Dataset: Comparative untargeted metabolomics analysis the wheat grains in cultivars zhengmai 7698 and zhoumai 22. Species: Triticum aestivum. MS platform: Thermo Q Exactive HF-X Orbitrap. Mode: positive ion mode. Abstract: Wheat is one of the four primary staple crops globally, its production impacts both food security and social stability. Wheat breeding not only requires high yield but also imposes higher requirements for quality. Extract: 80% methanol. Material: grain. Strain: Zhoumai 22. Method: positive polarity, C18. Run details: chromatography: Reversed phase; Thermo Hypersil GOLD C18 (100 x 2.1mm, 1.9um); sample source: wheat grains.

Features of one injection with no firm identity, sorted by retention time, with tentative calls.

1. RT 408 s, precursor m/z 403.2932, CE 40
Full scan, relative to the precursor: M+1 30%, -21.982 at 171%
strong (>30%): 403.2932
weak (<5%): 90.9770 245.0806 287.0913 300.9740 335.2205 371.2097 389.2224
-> Ion formula C22H40N2NaO3+; adduct and structure open. A better scan would help confirm this.

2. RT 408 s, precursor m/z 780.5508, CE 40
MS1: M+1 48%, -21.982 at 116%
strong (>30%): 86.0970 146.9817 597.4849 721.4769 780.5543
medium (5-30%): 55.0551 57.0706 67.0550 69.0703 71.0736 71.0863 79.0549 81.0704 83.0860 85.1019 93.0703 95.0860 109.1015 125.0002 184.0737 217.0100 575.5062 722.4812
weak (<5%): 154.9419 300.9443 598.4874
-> Likely formula C42H80NO8P ([M+Na]+, ion C42H80NNaO8P+).
Peak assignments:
- 55.0551 C4H7+
- 57.0706 C4H9+
- 67.0550 C5H7+
- 69.0703 C5H9+
- 71.0863 C5H11+
- 79.0549 C6H7+
- 81.0704 C6H9+
- 83.0860 C6H11+
- 85.1019 C6H13+
- 86.0970 C5H12N+
- 93.0703 C7H9+
- 95.0860 C7H11+
- 109.1015 C8H13+
- 146.9817 C2H5NaO4P+
- 575.5062 C37H67O4+
- 780.5543 C42H80NNaO8P+ precursor

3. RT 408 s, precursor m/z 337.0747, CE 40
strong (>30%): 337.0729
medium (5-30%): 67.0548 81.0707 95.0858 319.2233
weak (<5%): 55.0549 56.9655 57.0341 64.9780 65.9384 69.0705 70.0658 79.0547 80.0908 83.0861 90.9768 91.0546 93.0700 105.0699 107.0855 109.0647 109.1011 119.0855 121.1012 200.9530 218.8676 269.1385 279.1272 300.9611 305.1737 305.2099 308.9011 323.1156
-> By mass alone: 121.1012 C9H13+, 119.0855 C9H11+, 109.1011 C8H13+, 107.0855 C8H11+, 105.0699 C8H9+, 95.0858 C7H11+, 93.0700 C7H9+, 91.0546 C7H7+, 83.0861 C6H11+, 81.0707 C6H9+, 79.0547 C6H7+, 70.0658 C4H8N+, 69.0705 C5H9+, 67.0548 C5H7+, 57.0341 C3H5O+, 55.0549 C4H7+. No confident formula. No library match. The spectrum may be mixed.

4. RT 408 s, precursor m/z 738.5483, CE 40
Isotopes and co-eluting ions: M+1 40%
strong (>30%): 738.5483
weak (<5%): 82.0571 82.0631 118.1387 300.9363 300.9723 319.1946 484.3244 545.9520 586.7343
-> Tentative composition C40H77NNaO9+. A better scan would help confirm this.

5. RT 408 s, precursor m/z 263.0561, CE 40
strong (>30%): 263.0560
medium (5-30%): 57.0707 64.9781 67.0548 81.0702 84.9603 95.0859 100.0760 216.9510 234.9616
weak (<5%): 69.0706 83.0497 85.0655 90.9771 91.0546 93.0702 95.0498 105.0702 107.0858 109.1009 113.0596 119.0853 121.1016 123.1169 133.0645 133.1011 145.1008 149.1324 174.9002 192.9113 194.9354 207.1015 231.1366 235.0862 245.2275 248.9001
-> By mass alone: 119.0853 C9H11+, 109.1009 C8H13+, 105.0702 C8H9+, 100.0760 C5H10NO+, 95.0498 C6H7O+, 93.0702 C7H9+, 91.0546 C7H7+, 83.0497 C5H7O+, 67.0548 C5H7+, 57.0707 C4H9+. No confident formula. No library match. The spectrum may be mixed.

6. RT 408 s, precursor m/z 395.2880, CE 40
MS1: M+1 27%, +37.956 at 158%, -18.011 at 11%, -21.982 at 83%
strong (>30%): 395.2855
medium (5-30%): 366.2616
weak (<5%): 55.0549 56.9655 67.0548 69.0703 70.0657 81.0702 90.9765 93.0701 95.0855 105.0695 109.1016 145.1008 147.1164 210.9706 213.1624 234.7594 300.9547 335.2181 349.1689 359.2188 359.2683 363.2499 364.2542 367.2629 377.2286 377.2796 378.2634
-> Losses from the precursor: NH3 to 378.2634, H2O to 377.2796, 2 H2O to 359.2683. By mass alone: 109.1016 C8H13+, 105.0695 C8H9+, 95.0855 C7H11+, 93.0701 C7H9+, 81.0702 C6H9+, 70.0657 C4H8N+, 69.0703 C5H9+, 67.0548 C5H7+, 55.0549 C4H7+. No confident formula. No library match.

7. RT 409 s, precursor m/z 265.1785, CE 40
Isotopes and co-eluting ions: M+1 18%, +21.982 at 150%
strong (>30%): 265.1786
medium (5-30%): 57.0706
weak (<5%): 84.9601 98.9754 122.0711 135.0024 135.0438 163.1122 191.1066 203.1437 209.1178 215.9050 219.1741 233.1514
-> Tentative composition C14H26NaO3+.
Peak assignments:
- 57.0706 C4H9+
- 163.1122 C11H15O+
- 233.1514 C13H22NaO2+ loss of CH4O
- 265.1786 C14H26NaO3+ precursor

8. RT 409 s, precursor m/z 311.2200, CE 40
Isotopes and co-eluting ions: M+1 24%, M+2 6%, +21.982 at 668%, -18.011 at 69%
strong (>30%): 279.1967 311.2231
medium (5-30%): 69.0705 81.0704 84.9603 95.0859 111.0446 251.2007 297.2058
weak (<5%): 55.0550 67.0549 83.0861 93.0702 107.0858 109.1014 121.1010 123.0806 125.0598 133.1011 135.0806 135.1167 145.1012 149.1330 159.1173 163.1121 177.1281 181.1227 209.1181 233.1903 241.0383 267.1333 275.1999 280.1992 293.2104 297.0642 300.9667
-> Tentative composition C18H31O4+.
Peak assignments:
- 55.0550 C4H7+
- 67.0549 C5H7+
- 69.0705 C5H9+
- 81.0704 C6H9+
- 83.0861 C6H11+
- 93.0702 C7H9+
- 95.0859 C7H11+
- 107.0858 C8H11+
- 109.1014 C8H13+
- 111.0446 C6H7O2+
- 121.1010 C9H13+
- 123.0806 C8H11O+
- 125.0598 C7H9O2+
- 133.1011 C10H13+
- 135.0806 C9H11O+
- 135.1167 C10H15+
- 145.1012 C11H13+
- 149.1330 C11H17+
- 159.1173 C12H15+
- 163.1121 C11H15O+
- 177.1281 C12H17O+
- 181.1227 C11H17O2+
- 209.1181 C12H17O3+
- 233.1903 C16H25O+ loss of C2H6O3
- 251.2007 C16H27O2+ loss of C2H4O2
- 279.1967 C17H27O3+ loss of CH4O
- 297.2058 C17H29O4+ loss of CH2
- 311.2231 C18H31O4+ precursor

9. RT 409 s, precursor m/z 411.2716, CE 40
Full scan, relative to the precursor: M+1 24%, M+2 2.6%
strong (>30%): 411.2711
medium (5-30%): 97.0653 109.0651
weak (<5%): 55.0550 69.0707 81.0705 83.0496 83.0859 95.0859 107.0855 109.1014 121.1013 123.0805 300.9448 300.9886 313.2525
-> By mass alone: 123.0805 C8H11O+, 121.1013 C9H13+, 109.1014 C8H13+, 109.0651 C7H9O+, 107.0855 C8H11+, 97.0653 C6H9O+, 95.0859 C7H11+, 83.0859 C6H11+, 83.0496 C5H7O+, 81.0705 C6H9+, 69.0707 C5H9+, 55.0550 C4H7+. Tentative formulas, best first: C27H39OS+ (90% of fragment height); C21H40NaO6+ (86% of fragment height). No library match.

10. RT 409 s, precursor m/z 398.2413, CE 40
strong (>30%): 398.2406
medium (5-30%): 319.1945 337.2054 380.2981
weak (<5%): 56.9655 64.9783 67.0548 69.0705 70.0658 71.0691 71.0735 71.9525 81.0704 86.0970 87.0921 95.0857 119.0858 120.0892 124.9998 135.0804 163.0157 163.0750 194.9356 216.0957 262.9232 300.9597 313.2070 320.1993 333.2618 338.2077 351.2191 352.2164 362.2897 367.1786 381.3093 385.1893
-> Ion formula C21H33N3NaO3+; adduct and structure open. Another ion of the same compound would help confirm this. The spectrum may be mixed.

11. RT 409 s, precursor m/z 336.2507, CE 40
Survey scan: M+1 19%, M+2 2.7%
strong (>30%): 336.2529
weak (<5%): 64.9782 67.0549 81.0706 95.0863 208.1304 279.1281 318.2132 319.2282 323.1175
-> Tentative composition C18H35NNaO3+. A better scan would help confirm this.

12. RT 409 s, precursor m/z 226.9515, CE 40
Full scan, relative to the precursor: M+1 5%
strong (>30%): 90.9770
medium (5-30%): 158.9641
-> Reads as salt cluster ion (C3H3O6Na4+).

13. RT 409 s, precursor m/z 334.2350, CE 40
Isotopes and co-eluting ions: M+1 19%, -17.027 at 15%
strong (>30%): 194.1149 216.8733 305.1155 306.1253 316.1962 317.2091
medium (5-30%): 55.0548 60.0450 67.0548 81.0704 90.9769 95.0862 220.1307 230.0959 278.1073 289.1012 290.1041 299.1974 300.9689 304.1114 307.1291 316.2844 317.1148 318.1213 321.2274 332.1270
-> Losses from the precursor: NH3 to 317.2091. By mass alone: 95.0862 C7H11+, 81.0704 C6H9+, 67.0548 C5H7+, 60.0450 C2H6NO+, 55.0548 C4H7+. No confident formula. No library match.

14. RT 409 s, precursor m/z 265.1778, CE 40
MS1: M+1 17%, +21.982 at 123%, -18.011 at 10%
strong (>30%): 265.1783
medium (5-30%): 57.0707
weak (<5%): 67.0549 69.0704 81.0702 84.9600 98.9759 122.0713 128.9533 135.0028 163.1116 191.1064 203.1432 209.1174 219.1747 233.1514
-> Tentative composition C14H26NaO3+.
Peak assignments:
- 57.0707 C4H9+
- 67.0549 C5H7+
- 69.0704 C5H9+
- 81.0702 C6H9+
- 163.1116 C11H15O+
- 233.1514 C13H22NaO2+ loss of CH4O
- 265.1783 C14H26NaO3+ precursor

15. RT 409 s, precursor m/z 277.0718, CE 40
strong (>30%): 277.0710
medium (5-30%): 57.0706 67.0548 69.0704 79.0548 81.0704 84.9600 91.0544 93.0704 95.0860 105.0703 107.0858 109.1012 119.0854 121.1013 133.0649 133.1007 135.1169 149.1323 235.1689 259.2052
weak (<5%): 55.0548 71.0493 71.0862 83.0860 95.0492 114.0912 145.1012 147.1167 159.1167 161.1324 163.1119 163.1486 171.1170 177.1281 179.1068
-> Tentative composition C14H13O6+. The call may need more than this one scan. The spectrum may be mixed.

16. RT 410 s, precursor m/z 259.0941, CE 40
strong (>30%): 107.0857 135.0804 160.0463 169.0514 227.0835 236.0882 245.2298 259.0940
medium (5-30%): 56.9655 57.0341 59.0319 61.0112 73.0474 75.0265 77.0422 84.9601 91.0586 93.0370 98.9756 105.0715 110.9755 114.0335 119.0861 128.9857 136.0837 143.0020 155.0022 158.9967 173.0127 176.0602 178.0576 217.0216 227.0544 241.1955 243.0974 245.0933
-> By mass alone: 169.0514 C9H5N4+, 119.0861 C9H11+, 107.0857 C8H11+, 57.0341 C3H5O+. No confident formula. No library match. The spectrum may be mixed.
